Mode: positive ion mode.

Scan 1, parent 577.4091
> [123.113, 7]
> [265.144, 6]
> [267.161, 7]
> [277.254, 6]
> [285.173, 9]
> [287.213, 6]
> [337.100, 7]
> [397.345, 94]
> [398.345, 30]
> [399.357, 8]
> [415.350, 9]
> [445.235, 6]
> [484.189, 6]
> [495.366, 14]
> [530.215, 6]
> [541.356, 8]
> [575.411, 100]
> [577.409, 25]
Tentative composition C34H57O7+. tR 7.0 min.

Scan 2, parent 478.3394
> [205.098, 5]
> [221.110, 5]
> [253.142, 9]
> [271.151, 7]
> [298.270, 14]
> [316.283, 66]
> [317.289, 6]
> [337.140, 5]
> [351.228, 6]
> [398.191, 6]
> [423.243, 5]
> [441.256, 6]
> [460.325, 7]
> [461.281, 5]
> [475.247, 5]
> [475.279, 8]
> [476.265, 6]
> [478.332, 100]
Tentative composition C24H48NO8+. Confidence 0.58. tR 4.6 min.
Assigned peaks: 205.098 = C16H13+; 253.142 = C14H21O4+; 298.270 = C18H36NO2+; 316.283 = C18H38NO3+; 460.325 = C24H46NO7+ (H2O lost); 478.332 = C24H48NO8+ precursor

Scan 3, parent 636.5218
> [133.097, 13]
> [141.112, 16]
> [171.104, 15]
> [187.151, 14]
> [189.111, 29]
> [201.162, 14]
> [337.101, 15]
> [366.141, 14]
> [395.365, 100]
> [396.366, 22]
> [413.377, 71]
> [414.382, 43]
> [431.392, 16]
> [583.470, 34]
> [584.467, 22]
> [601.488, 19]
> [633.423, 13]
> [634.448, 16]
Tentative composition C38H70NO6+. Confidence 0.55. tR 9.0 min.
Assigned peaks: 189.111 = C9H17O4+; 201.162 = C15H21+; 413.377 = C29H49O+; 583.470 = C38H63O4+ (2 H2O + NH3 lost); 584.467 = C37H62NO4+ (CH8O2 lost)

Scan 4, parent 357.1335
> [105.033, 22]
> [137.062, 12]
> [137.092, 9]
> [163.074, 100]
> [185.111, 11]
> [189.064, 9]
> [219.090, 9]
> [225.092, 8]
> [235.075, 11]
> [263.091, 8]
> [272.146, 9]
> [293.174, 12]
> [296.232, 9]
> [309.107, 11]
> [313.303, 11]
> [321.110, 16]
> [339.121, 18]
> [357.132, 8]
Tentative composition C20H21O6+. Confidence 0.63. tR 3.7 min.
Assigned peaks: 105.033 = C7H5O+; 163.074 = C10H11O2+; 225.092 = C15H13O2+; 235.075 = C16H11O2+; 263.091 = C14H15O5+ (C6H6O lost); 309.107 = C19H17O4+ (CH4O2 lost); 321.110 = C20H17O4+ (2 H2O lost); 339.121 = C20H19O5+ (H2O lost); 357.132 = C20H21O6+ precursor

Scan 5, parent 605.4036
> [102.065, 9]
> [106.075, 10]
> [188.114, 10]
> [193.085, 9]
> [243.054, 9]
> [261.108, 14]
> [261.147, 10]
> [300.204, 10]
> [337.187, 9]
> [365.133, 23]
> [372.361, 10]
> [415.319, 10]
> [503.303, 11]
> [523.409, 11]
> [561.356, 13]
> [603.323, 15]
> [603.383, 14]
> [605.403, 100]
Composition C30H62KO9+; not identified further. Another ion of the same compound would help confirm this. tR 7.3 min.

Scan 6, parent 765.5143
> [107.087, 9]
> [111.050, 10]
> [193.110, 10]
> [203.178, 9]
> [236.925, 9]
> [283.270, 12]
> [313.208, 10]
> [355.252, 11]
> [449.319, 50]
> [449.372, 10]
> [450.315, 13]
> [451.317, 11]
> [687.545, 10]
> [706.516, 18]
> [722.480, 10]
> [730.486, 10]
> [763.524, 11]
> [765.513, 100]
Composition C38H78KO12+; not identified further. Another ion of the same compound would help confirm this. tR 7.9 min.

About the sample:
Species: Homo sapiens
MS platform: maXis
Sample metadata: material: skin swab
Data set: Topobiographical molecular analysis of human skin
